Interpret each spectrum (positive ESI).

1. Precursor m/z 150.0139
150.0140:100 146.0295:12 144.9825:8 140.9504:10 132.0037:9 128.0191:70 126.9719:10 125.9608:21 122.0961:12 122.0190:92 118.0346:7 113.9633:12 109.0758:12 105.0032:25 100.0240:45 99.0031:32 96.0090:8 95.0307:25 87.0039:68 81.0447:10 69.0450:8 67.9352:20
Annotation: Precursor loses H2O to 132.0037, CO to 122.0190. Retention time: 345 s.

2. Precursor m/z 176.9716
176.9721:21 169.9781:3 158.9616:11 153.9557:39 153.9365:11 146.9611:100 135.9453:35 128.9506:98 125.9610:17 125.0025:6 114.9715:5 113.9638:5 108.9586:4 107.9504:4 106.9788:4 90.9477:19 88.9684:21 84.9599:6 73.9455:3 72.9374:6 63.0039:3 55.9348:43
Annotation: Likely inorganic or metal-containing ion. Retention time: 350 s.

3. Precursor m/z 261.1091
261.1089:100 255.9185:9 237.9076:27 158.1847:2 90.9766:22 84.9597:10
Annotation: Ion formula C13H18NaO4+; adduct and structure open. This ion alone may not settle the call. Retention time: 350 s.

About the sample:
Source: Homo sapiens
Mass spectrometer: Q Exactive
Extract: 80% ethanol
Material: serum (NIST SRM 1950)
Method: Luna 1.6 um C18 Polar
Dose: dilution factor 125
Data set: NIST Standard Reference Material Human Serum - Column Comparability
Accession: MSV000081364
